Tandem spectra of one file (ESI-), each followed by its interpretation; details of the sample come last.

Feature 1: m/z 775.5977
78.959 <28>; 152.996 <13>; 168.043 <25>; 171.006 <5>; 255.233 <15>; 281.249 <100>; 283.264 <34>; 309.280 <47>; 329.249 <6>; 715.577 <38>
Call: Probably SM 36:1;O2, C41H83N2O6P, as [M+HCOO]-. The spectrum may be mixed. RT 18.6 min. Collision energy 30.
Peak formulas, by exact mass: 78.959: O3P- | 152.996: C3H6O5P- | 168.043: C4H11NO4P- | 171.006: C3H8O6P- | 255.233: C16H31O2- | 281.249: C18H33O2- | 283.264: C18H35O2- | 309.280: C20H37O2- | 329.249: C22H33O2- | 715.577: C40H80N2O6P- (loss of C2H4O2)

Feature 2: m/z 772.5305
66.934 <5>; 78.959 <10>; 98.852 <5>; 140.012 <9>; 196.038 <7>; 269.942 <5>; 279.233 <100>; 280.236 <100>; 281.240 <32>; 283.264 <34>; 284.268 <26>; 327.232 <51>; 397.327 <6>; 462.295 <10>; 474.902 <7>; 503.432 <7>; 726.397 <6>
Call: Tentative composition C45H75NO7P-. Class: Glycerophospholipids. The spectrum may be mixed. RT 18.6 min. Collision energy 30.
Peak formulas, by exact mass: 78.959: O3P- | 140.012: C2H7NO4P- | 196.038: C5H11NO5P- | 279.233: C18H31O2- | 283.264: C18H35O2- | 327.232: C22H31O2-

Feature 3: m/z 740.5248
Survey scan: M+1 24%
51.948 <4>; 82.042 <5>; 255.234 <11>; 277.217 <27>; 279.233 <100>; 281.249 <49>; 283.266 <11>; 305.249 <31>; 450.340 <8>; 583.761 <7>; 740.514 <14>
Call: A weak lead: PE 36:3, C41H76NO8P, [M-H]-. RT 18.6 min. Collision energy 30.
Peak formulas, by exact mass: 255.234: C16H31O2- | 277.217: C18H29O2- | 279.233: C18H31O2- | 281.249: C18H33O2- | 305.249: C20H33O2-

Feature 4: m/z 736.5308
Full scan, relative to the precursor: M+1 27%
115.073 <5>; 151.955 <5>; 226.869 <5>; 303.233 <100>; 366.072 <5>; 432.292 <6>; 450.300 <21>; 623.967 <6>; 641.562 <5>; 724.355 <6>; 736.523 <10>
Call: Tentative composition C42H75NO7P-. RT 18.7 min. Collision energy 30.
Peak formulas, by exact mass: 303.233: C20H31O2- | 450.300: C22H45NO6P- | 736.523: precursor

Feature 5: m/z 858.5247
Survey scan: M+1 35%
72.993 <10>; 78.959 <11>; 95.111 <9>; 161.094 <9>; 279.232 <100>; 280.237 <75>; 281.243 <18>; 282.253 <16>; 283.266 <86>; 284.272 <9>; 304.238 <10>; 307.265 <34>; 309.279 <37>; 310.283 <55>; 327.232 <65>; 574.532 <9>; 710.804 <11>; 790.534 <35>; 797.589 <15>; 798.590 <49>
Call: The ion is C46H78NNaO10P-. This ion alone may not settle the call. RT 18.7 min. Collision energy 30.

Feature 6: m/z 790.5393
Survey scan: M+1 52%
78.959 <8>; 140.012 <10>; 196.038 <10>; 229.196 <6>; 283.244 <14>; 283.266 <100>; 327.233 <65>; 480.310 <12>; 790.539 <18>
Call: The ion is C45H77NO8P-. Class: Glycerophospholipids. RT 18.7 min. Collision energy 30.
Peak formulas, by exact mass: 78.959: O3P- | 140.012: C2H7NO4P- | 196.038: C5H11NO5P- | 229.196: C17H25- | 327.233: C22H31O2- | 480.310: C23H47NO7P- | 790.539: precursor

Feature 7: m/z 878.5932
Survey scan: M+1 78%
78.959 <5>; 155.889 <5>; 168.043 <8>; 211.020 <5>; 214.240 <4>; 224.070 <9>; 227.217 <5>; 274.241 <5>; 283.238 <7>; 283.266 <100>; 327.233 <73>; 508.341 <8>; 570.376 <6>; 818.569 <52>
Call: The ion is C49H85NO10P-. Class: Glycerophospholipids. RT 18.7 min. Collision energy 30.
Peak formulas, by exact mass: 78.959: O3P- | 168.043: C4H11NO4P- | 224.070: C7H15NO5P- | 327.233: C22H31O2- | 508.341: C25H51NO7P- | 570.376: C27H57NO9P- | 818.569: C47H81NO8P- (loss of C2H4O2)

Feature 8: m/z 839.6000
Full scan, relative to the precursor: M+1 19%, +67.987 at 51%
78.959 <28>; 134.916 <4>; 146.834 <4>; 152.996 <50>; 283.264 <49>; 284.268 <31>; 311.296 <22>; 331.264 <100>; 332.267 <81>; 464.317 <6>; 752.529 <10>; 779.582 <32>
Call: Probably PC O-38:5, C46H84NO7P, as [M+HCOO]-. The selected precursor is its M+1 isotope peak. RT 18.7 min. Collision energy 30.

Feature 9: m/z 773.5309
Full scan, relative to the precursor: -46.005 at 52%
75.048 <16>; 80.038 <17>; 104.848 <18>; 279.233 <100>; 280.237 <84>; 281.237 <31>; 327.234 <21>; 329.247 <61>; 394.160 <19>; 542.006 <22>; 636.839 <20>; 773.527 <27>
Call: Tentative composition C45H75NO7P-. The selected precursor is its M+1 isotope peak. RT 18.7 min. Collision energy 30.

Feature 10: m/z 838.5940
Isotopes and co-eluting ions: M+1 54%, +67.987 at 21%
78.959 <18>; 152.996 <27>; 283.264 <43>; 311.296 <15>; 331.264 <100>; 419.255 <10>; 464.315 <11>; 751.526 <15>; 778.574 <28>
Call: Ion C47H85NO9P-, likely [M+HCOO]- of C46H84NO7P; structure open. Class: Glycerophospholipids. RT 18.7 min. Collision energy 30.
Peak formulas, by exact mass: 78.959: O3P- | 152.996: C3H6O5P- | 283.264: C18H35O2- | 311.296: C20H39O2- | 331.264: C22H35O2- | 464.315: C23H47NO6P- | 751.526: C43H76O8P- (loss of C4H9NO) | 778.574: C45H81NO7P- (loss of C2H4O2)

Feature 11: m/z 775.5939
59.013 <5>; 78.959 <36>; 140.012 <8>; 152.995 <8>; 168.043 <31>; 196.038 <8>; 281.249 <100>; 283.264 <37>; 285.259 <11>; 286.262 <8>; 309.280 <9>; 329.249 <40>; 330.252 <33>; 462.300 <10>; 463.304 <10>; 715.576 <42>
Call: Probably SM 36:1;O2, C41H83N2O6P, as [M+HCOO]-. The spectrum may be mixed. RT 18.8 min. Collision energy 30.
Peak formulas, by exact mass: 59.013: C2H3O2- | 78.959: O3P- | 140.012: C2H7NO4P- | 152.995: C3H6O5P- | 168.043: C4H11NO4P- | 196.038: C5H11NO5P- | 281.249: C18H33O2- | 283.264: C18H35O2- | 285.259: C21H33- | 309.280: C20H37O2- | 329.249: C22H33O2- | 462.300: C23H45NO6P- | 715.576: C40H80N2O6P- (loss of C2H4O2)

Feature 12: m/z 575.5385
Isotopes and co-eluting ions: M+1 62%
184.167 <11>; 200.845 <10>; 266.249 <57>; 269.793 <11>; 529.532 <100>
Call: Likely inorganic or metal-containing ion. RT 18.8 min. Collision energy 30.

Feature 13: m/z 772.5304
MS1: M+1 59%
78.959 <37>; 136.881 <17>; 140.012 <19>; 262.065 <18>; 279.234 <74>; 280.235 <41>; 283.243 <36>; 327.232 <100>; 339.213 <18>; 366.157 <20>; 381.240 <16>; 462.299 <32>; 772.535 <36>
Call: Probably PE O-40:8, C45H76NO7P, as [M-H]-. RT 18.8 min. Collision energy 30.
Peak formulas, by exact mass: 78.959: O3P- | 140.012: C2H7NO4P- | 262.065: C13H13NO3P- | 283.243: C21H31- | 327.232: C22H31O2- | 339.213: C26H27- | 381.240: C18H38O6P- | 462.299: C23H45NO6P- | 772.535: precursor

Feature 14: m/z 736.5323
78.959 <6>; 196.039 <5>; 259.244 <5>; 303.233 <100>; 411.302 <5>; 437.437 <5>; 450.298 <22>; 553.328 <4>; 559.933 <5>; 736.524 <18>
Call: Tentative composition C42H75NO7P-. RT 18.9 min. Collision energy 30.
Peak formulas, by exact mass: 78.959: O3P- | 196.039: C5H11NO5P- | 259.244: C19H31- | 303.233: C20H31O2- | 437.437: C29H57O2- | 450.298: C22H45NO6P- | 736.524: precursor

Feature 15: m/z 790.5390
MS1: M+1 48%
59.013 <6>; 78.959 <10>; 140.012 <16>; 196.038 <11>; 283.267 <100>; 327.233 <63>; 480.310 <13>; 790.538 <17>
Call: The ion is C45H77NO8P-. Class: Glycerophospholipids. RT 18.9 min. Collision energy 30.
Peak formulas, by exact mass: 59.013: C2H3O2- | 78.959: O3P- | 140.012: C2H7NO4P- | 196.038: C5H11NO5P- | 327.233: C22H31O2- | 480.310: C23H47NO7P- | 790.538: precursor

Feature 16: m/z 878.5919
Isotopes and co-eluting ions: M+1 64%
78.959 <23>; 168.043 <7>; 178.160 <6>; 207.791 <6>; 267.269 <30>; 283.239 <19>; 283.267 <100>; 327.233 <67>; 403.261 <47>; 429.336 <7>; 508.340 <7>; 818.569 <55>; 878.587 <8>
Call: The ion is C49H85NO10P-. Class: Glycerophospholipids. RT 18.9 min. Collision energy 30.
Peak formulas, by exact mass: 78.959: O3P- | 168.043: C4H11NO4P- | 178.160: C12H20N- | 267.269: C18H35O- | 327.233: C22H31O2- | 403.261: C21H40O5P- | 508.340: C25H51NO7P- | 818.569: C47H81NO8P- (loss of C2H4O2) | 878.587: precursor

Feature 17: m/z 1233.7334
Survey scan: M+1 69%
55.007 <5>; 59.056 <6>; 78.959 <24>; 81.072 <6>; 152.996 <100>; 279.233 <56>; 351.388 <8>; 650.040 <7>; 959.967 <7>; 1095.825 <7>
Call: Ion C67H111O16P2-, likely [M-H]- of C67H112O16P2; structure open. Class: Glycerophospholipids. This scan alone may not settle the call. RT 18.9 min. Collision energy 30.
Chance of each structure for C67H112O16P2 [M-H]-: CCC=CCC=CCC=CCC=CCC=CCC=CCCC(=O)OCC(O)COP(=O)(O)OCC(O)COP(=O)(O)OCC(COC(=O)CCCCCCCC=CCC=CCCCCC)OC(=O)CCCCCCCC=CCC=CCCCCC 13% | not listed 87%
Peak formulas, by exact mass: 78.959: O3P- | 81.072: C6H9- | 152.996: C3H6O5P- | 279.233: C18H31O2-

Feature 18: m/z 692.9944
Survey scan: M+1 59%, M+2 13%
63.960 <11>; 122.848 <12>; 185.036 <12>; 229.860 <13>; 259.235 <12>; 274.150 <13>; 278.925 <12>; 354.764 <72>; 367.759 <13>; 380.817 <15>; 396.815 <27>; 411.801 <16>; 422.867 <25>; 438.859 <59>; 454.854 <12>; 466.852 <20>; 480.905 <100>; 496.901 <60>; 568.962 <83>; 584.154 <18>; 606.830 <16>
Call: Likely inorganic or metal-containing ion. RT 18.9 min. Collision energy 30.

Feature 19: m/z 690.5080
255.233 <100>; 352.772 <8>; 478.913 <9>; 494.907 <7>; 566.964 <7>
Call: Ion C37H73NO8P-, likely [M-H]- of C37H74NO8P; structure open. Class: Glycerophospholipids. RT 18.9 min. Collision energy 30.
Peak formulas, by exact mass: 255.233: C16H31O2-

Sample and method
MS platform: Thermo Q Exactive Orbitrap
Run type: pooled QC
Method: negative mode
Run details: chromatography: Reversed phase; Imtakt Cadenza CD-C18 (150 x 2.1mm, 3um); treatment: High Fat Diet; sample source: Heart; material: Heart
Study: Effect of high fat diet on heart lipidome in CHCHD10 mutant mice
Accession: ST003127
